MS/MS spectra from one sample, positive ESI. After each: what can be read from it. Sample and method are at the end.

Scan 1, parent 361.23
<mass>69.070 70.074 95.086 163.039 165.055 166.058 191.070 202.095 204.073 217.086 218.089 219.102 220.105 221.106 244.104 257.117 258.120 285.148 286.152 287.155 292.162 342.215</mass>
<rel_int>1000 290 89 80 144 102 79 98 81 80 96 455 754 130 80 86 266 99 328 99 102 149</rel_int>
Fragments with one fitting formula: 95.086 C7H11+, 69.070 C5H9+. Eluted at 5.8 min.

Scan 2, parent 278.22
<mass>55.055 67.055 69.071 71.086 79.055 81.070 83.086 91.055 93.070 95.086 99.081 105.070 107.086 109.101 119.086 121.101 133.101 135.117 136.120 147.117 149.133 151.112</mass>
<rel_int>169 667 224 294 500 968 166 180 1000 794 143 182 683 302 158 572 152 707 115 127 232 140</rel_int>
Ion formula C18H29O2+; adduct and structure open. The selected precursor is its M+1 isotope peak. Estimated probability 0.91. Eluted at 5.8 min.

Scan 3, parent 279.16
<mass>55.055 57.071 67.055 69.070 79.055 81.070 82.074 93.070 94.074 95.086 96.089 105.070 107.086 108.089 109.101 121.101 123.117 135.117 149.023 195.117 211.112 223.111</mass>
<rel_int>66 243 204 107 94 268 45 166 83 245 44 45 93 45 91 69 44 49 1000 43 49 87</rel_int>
Fragments with one fitting formula: 121.101 C9H13+, 109.101 C8H13+, 107.086 C8H11+, 95.086 C7H11+, 93.070 C7H9+, 81.070 C6H9+, 79.055 C6H7+, 69.070 C5H9+, 67.055 C5H7+, 57.071 C4H9+, 55.055 C4H7+. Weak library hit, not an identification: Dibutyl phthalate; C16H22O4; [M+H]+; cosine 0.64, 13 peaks. Eluted at 6.0 min.

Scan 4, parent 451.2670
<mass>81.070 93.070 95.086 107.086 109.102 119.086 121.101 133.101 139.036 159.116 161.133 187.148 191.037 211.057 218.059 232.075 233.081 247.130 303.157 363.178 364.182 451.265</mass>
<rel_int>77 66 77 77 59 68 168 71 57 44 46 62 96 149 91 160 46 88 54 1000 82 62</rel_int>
Fragments with one fitting formula: 133.101 C10H13+, 121.101 C9H13+, 119.086 C9H11+, 109.102 C8H13+, 107.086 C8H11+, 95.086 C7H11+, 93.070 C7H9+, 81.070 C6H9+. Eluted at 6.0 min.

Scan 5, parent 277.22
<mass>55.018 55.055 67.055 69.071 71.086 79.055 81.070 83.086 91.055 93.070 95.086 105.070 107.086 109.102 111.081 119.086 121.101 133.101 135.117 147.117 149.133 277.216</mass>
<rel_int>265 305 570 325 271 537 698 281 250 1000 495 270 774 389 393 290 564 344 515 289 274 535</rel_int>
Fragments with one fitting formula: 71.086 C5H11+, 69.071 C5H9+, 67.055 C5H7+, 55.018 C3H3O+. Eluted at 5.8 min.

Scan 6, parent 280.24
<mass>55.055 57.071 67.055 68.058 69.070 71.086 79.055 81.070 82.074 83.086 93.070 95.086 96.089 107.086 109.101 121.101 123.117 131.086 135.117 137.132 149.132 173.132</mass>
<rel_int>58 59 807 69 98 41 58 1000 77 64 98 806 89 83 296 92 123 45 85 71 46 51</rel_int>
Fragments with one fitting formula: 137.132 C10H17+, 135.117 C10H15+, 123.117 C9H15+, 121.101 C9H13+, 109.101 C8H13+, 107.086 C8H11+, 95.086 C7H11+, 93.070 C7H9+, 83.086 C6H11+, 81.070 C6H9+, 79.055 C6H7+, 69.070 C5H9+, 67.055 C5H7+, 57.071 C4H9+, 55.055 C4H7+. Eluted at 5.7 min.

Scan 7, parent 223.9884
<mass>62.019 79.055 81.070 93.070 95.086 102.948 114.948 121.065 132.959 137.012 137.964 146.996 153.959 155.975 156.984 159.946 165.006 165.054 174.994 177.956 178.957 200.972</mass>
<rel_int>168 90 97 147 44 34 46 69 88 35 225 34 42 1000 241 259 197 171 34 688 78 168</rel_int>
Likely inorganic or metal-containing ion. Estimated probability 0.80. Eluted at 5.8 min.

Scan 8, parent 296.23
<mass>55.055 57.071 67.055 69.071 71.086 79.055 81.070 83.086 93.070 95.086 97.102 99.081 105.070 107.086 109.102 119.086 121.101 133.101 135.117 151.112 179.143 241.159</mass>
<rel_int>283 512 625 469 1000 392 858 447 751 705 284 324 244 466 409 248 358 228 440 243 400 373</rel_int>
Ion formula C18H31O3+; adduct and structure open. The selected precursor is its M+1 isotope peak. Estimated probability 0.95. Eluted at 5.8 min.

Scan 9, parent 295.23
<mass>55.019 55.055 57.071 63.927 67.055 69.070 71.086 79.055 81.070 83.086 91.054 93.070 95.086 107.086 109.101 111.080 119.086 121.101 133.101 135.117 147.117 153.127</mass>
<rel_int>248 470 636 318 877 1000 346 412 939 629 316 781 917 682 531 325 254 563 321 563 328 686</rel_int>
Fragments with one fitting formula: 95.086 C7H11+, 93.070 C7H9+, 91.054 C7H7+, 83.086 C6H11+, 81.070 C6H9+, 79.055 C6H7+, 71.086 C5H11+, 69.070 C5H9+, 67.055 C5H7+, 55.055 C4H7+, 55.019 C3H3O+. Eluted at 5.7 min.

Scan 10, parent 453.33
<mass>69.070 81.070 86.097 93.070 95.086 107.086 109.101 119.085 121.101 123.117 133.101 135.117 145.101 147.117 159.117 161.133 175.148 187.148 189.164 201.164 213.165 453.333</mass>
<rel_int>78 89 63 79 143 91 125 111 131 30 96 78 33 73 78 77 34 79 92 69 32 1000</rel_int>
Fragments with one fitting formula: 161.133 C12H17+, 159.117 C12H15+, 147.117 C11H15+, 145.101 C11H13+, 135.117 C10H15+, 133.101 C10H13+, 123.117 C9H15+, 121.101 C9H13+, 119.085 C9H11+, 109.101 C8H13+, 107.086 C8H11+, 95.086 C7H11+, 93.070 C7H9+, 86.097 C5H12N+, 81.070 C6H9+, 69.070 C5H9+. Eluted at 5.6 min.

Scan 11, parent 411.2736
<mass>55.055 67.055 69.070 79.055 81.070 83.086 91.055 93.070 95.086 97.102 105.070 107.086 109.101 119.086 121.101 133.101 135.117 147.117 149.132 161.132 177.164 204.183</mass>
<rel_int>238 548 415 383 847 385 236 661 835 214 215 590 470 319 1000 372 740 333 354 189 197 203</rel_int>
Fragments with one fitting formula: 161.132 C12H17+, 149.132 C11H17+, 147.117 C11H15+, 135.117 C10H15+, 133.101 C10H13+, 121.101 C9H13+, 119.086 C9H11+, 109.101 C8H13+, 107.086 C8H11+, 105.070 C8H9+, 97.102 C7H13+, 95.086 C7H11+, 93.070 C7H9+, 91.055 C7H7+, 83.086 C6H11+, 81.070 C6H9+, 79.055 C6H7+, 69.070 C5H9+, 67.055 C5H7+, 55.055 C4H7+. Eluted at 5.8 min.

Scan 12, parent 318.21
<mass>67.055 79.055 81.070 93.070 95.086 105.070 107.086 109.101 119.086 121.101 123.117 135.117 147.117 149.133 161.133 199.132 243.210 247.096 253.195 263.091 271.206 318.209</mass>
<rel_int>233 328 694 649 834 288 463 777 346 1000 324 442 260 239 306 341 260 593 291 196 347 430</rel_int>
Fragments with one fitting formula: 123.117 C9H15+, 109.101 C8H13+, 107.086 C8H11+, 105.070 C8H9+, 95.086 C7H11+, 93.070 C7H9+, 81.070 C6H9+, 79.055 C6H7+, 67.055 C5H7+. Eluted at 6.0 min.

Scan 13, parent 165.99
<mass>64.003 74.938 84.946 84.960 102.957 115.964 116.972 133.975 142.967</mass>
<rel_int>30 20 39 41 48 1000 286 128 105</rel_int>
Likely inorganic or metal-containing ion. Estimated probability 0.80. Eluted at 5.7 min.

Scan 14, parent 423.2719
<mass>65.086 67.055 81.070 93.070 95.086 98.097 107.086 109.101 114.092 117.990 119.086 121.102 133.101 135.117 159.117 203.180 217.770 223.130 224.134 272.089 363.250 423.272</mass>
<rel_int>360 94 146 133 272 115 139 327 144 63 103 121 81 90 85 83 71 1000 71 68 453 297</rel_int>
Fragments with one fitting formula: 159.117 C12H15+, 135.117 C10H15+, 133.101 C10H13+, 121.102 C9H13+, 119.086 C9H11+, 114.092 C6H12NO+, 109.101 C8H13+, 107.086 C8H11+, 98.097 C6H12N+, 95.086 C7H11+, 93.070 C7H9+, 81.070 C6H9+. Eluted at 5.8 min.

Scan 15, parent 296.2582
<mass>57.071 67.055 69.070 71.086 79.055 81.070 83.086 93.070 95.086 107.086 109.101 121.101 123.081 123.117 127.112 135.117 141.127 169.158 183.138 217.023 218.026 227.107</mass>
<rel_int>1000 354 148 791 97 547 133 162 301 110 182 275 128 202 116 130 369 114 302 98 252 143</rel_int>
Fragments with one fitting formula: 135.117 C10H15+, 127.112 C8H15O+, 123.117 C9H15+, 123.081 C8H11O+, 121.101 C9H13+, 109.101 C8H13+, 107.086 C8H11+, 95.086 C7H11+, 93.070 C7H9+, 83.086 C6H11+, 81.070 C6H9+, 79.055 C6H7+, 71.086 C5H11+, 69.070 C5H9+, 67.055 C5H7+, 57.071 C4H9+. Eluted at 5.7 min.

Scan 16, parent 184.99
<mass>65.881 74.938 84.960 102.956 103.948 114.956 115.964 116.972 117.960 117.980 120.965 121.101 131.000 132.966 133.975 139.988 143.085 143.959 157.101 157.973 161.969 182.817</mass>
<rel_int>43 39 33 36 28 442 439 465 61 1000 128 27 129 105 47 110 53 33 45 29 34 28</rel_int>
Likely inorganic or metal-containing ion. Estimated probability 0.80. Eluted at 5.8 min.

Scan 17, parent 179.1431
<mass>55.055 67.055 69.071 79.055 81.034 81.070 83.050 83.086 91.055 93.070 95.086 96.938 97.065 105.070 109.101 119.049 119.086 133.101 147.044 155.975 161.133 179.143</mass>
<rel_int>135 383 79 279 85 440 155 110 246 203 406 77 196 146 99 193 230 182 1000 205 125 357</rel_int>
Fragments with one fitting formula: 161.133 C12H17+, 133.101 C10H13+, 119.086 C9H11+, 109.101 C8H13+, 105.070 C8H9+, 97.065 C6H9O+, 95.086 C7H11+, 93.070 C7H9+, 91.055 C7H7+, 83.086 C6H11+, 83.050 C5H7O+, 81.070 C6H9+, 81.034 C5H5O+, 79.055 C6H7+, 69.071 C5H9+, 67.055 C5H7+, 55.055 C4H7+. Eluted at 5.8 min.

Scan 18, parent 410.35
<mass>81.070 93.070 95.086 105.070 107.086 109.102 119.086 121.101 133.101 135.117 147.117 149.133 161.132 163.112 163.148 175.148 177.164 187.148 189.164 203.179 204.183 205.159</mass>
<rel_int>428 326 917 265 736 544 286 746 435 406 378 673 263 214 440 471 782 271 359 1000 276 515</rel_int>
Tentative composition C29H45O+. The selected precursor is its M+1 isotope peak. Estimated probability 0.90. Eluted at 5.8 min.

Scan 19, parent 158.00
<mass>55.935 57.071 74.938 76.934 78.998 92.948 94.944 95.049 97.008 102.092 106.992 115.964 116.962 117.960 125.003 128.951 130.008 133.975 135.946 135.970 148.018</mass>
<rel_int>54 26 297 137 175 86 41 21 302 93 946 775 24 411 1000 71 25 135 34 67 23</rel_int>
Likely inorganic or metal-containing ion. This scan alone may not settle the call. Estimated probability 0.78. Eluted at 5.8 min.

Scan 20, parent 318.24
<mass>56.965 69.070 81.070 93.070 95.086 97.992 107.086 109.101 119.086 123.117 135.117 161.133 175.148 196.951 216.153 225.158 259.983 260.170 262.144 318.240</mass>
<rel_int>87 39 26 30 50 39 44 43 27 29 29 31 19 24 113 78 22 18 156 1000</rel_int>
Fragments with one fitting formula: 135.117 C10H15+, 123.117 C9H15+, 109.101 C8H13+, 107.086 C8H11+, 95.086 C7H11+, 93.070 C7H9+, 81.070 C6H9+, 69.070 C5H9+. Eluted at 5.9 min.

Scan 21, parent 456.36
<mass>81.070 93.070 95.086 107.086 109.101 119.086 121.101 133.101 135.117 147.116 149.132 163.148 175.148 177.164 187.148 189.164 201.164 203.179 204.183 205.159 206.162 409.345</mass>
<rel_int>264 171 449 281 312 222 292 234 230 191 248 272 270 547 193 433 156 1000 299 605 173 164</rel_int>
Fragments with one fitting formula: 163.148 C12H19+, 149.132 C11H17+, 135.117 C10H15+, 133.101 C10H13+, 121.101 C9H13+, 119.086 C9H11+, 109.101 C8H13+, 107.086 C8H11+, 95.086 C7H11+, 93.070 C7H9+, 81.070 C6H9+. Eluted at 5.8 min.

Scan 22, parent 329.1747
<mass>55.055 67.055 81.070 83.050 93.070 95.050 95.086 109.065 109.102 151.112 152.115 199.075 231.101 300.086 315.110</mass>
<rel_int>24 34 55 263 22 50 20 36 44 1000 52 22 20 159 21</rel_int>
Fragments with one fitting formula: 151.112 C10H15O+, 95.050 C6H7O+, 83.050 C5H7O+, 81.070 C6H9+. Eluted at 6.0 min.

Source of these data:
Source: Euphorbiaceae
Acquired on: Q-Exactive Plus
Preparation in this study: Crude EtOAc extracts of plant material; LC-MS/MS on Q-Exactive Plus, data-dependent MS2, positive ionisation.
Extract: ethyl acetate
Setting: New Caledonia
Material: plant crude extract
Method: Q-Exactive Plus, ddMS2, positive mode
Title: New Caledonian Euphorbiaceae part2
